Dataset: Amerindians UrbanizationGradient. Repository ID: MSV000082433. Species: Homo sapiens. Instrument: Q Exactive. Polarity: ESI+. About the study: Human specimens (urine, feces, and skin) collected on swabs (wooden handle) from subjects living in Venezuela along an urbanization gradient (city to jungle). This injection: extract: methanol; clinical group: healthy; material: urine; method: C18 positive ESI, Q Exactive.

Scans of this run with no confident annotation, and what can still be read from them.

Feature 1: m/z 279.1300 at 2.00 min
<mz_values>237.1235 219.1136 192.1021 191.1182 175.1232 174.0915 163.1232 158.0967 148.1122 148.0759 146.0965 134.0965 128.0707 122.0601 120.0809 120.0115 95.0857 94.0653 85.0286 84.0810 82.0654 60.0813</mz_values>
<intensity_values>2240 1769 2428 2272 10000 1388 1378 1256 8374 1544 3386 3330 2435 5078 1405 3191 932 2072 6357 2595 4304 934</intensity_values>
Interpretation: Fragments with one fitting formula: 148.1122 C10H14N+, 85.0286 C4H5O2+, 82.0654 C5H8N+. Often a marker: 85.0286 (the acylcarnitine marker); isomers are possible.

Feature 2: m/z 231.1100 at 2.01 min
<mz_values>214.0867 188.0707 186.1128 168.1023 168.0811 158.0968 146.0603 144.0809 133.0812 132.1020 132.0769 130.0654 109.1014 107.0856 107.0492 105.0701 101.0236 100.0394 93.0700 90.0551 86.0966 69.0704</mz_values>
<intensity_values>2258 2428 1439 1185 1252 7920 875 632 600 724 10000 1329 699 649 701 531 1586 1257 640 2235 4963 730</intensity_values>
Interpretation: Tentative composition C13H15N2O2+.

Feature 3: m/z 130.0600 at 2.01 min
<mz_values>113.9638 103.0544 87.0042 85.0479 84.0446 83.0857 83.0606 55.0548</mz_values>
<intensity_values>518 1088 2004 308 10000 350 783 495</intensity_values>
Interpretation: Fragments with one fitting formula: 84.0446 C4H6NO+, 83.0606 C4H7N2+. Often a marker: 84.0446 (glutamate or glutamine fragment); isomers are possible.

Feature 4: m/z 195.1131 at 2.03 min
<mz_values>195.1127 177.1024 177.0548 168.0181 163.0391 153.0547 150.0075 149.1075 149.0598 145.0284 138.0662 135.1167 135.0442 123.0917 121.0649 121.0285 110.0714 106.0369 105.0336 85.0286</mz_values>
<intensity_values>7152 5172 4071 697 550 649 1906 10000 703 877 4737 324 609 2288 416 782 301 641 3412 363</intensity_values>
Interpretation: Ion C10H15N2O2+, likely [M+H]+ of C10H14N2O2; structure open. Confidence 0.84.

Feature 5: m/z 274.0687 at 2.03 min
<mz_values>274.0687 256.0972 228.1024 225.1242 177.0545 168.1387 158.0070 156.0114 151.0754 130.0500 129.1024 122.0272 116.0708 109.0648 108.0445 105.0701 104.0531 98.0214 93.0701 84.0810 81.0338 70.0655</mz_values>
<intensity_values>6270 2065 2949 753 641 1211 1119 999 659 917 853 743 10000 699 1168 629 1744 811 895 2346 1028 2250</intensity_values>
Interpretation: Ion C12H13NNaO5+, likely [M+Na]+ of C12H13NO5; structure open. Another ion of the same compound would help confirm this. Confidence 0.89.

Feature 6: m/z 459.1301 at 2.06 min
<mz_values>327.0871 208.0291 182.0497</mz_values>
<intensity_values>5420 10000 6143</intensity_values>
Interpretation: [M+H]+ of C16H22N6O8S, probably CSc1nc(NC(=O)NC(C(=O)O)C(C)O)c2ncn(C3OC(CO)C(O)C3O)c2n1. Confidence 0.74.
Possible structures for C16H22N6O8S [M+H]+ (probability): 0.74 CSc1nc(NC(=O)NC(C(=O)O)C(C)O)c2ncn(C3OC(CO)C(O)C3O)c2n1; 0.26 something else

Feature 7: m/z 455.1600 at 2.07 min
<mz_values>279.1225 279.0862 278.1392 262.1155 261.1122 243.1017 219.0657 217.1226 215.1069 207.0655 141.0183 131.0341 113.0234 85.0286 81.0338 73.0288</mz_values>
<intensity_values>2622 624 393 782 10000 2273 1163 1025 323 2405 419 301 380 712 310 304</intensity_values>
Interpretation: Tentative formulas, best first: C19H27N4O7S+ 0.39; C20H28N2O8P+ 0.09. Fragments with one fitting formula: 85.0286 C4H5O2+.

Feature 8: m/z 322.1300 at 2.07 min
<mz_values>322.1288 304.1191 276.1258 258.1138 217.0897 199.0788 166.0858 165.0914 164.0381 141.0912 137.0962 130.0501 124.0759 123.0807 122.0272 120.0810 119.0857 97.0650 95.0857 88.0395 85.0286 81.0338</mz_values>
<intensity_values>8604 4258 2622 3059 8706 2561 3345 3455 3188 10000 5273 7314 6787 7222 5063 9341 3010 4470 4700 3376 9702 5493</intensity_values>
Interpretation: Losses from the precursor: H2O to 304.1191, CH2O2 to 276.1258, CH2O2 + H2O to 258.1138. Fragments with one fitting formula: 130.0501 C5H8NO3+, 120.0810 C8H10N+, 85.0286 C4H5O2+. Often a marker: 120.0810 (phenylalanine immonium); isomers are possible.

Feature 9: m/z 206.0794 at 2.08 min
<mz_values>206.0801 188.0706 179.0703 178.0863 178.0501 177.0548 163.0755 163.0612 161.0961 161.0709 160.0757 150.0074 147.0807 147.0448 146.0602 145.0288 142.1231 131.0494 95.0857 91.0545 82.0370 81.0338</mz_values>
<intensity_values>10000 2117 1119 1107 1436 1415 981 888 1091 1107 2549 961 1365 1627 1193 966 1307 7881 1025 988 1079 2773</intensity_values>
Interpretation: Ion formula C9H13NNaO3+; adduct and structure open. Another ion of the same compound would help confirm this.

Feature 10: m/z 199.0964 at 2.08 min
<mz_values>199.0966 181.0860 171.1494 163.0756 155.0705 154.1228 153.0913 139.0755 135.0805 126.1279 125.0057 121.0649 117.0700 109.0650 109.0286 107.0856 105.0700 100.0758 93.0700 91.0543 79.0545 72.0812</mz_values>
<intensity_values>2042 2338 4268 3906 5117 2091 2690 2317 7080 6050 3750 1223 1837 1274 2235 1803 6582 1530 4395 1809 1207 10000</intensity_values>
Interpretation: Ion C10H15O4+, likely [M+H]+ of C10H14O4; structure open. Confidence 0.82.

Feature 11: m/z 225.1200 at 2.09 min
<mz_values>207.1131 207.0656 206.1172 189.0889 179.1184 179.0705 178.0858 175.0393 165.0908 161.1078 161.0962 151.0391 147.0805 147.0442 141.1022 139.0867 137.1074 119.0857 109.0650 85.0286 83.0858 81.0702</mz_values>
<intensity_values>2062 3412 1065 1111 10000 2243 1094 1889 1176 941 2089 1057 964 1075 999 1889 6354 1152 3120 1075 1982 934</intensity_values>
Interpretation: Fragments with one fitting formula: 85.0286 C4H5O2+, 83.0858 C6H11+, 81.0702 C6H9+.

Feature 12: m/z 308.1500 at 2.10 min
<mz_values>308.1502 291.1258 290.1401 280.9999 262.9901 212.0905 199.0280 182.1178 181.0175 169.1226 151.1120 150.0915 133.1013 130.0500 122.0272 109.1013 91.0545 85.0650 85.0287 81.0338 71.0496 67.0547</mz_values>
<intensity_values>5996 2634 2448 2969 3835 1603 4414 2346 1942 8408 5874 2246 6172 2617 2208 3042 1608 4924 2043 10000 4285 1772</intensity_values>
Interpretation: Tentative composition C16H22NO5+. This scan alone may not settle the call. Confidence 0.75.

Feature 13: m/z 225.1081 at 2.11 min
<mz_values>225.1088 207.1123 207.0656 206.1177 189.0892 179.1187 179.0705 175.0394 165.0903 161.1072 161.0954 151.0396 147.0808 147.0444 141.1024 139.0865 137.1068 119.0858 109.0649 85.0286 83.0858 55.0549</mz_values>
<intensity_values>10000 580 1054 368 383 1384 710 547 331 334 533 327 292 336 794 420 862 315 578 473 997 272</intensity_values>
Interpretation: Fragments with one fitting formula: 85.0286 C4H5O2+, 83.0858 C6H11+, 55.0549 C4H7+.

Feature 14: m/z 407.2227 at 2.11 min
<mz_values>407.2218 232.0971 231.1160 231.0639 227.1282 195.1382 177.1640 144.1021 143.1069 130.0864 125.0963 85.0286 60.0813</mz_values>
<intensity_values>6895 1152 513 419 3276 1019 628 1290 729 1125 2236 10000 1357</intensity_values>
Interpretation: Ion C18H35N2O6S+, likely [M+H]+ of C18H34N2O6S; structure open. Confidence 0.89.
Possible structures for C18H34N2O6S [M+H]+ (probability): 0.19 CCCCCC(CC(=O)OC(CC(=O)[O-])C[N+](C)(C)C)SCC(N)C(=O)O (in silico); 0.81 something else

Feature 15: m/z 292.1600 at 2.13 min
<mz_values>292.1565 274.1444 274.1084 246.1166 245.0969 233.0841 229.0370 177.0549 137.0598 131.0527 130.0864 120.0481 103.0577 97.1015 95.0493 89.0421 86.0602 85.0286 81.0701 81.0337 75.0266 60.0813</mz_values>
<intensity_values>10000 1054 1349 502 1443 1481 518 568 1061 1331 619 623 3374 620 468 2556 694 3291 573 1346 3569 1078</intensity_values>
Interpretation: Fragments with one fitting formula: 85.0286 C4H5O2+, 81.0337 C5H5O+, 60.0813 C3H10N+. Often a marker: 85.0286 (the acylcarnitine marker); isomers are possible.

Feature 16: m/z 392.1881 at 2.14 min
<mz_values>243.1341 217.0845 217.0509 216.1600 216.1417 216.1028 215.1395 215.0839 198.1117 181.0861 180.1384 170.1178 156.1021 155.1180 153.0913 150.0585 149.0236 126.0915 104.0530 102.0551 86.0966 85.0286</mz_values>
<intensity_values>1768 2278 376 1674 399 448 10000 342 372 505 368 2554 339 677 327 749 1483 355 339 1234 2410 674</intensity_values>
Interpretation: Fragments with one fitting formula: 102.0551 C4H8NO2+, 86.0966 C5H12N+, 85.0286 C4H5O2+. Often a marker: 86.0966 (leucine or isoleucine immonium); isomers are possible.

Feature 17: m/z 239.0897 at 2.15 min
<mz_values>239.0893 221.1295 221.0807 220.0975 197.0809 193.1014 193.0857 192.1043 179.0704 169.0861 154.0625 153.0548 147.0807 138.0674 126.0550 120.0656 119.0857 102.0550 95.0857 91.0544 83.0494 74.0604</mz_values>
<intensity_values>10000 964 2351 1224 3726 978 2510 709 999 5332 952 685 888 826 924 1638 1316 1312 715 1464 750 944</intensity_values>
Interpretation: Tentative composition C10H16NaO5+. Another ion of the same compound would help confirm this. Confidence 0.72.

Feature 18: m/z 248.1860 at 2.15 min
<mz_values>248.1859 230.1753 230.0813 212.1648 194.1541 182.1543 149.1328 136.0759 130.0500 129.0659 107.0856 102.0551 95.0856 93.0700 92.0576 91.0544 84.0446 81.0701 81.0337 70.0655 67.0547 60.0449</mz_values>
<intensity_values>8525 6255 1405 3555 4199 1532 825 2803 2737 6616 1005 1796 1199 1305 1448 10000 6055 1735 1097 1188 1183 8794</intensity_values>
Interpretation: Tentatively the lipid SPB 12:1;O4 (C12H25NO4, [M+H]+). Confidence 0.56.

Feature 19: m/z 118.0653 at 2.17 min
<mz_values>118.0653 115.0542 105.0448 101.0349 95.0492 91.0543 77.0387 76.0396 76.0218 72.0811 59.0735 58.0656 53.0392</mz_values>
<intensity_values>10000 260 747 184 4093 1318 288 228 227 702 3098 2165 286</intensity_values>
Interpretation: Ion formula C8H8N+; adduct and structure open.

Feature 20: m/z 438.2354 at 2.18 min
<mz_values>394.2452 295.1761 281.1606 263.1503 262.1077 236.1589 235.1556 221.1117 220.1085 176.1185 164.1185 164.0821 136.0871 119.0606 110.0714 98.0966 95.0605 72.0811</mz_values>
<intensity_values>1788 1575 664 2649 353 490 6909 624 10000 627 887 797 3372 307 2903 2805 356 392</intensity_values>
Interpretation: Tentative formulas, best first: C20H32N5O6+ 0.14. Losses from the precursor: CO2 to 394.2452, C8H13NO5 to 235.1556. Fragments with one fitting formula: 136.0871 C7H10N3+, 98.0966 C6H12N+.

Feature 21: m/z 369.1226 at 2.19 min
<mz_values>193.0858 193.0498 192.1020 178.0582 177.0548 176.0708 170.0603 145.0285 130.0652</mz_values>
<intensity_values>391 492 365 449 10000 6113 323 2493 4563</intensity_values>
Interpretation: Tentative formulas, best first: C15H21N4O5S+ 0.32. Fragments with one fitting formula: 130.0652 C9H8N+. Often a marker: 130.0652 (indole methylene); isomers are possible.

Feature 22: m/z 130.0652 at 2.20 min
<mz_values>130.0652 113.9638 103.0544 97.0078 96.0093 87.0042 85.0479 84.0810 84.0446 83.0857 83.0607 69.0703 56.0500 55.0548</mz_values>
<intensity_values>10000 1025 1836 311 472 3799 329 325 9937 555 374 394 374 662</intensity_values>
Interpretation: Tentative composition C9H8N+. Possibly formed in the source.
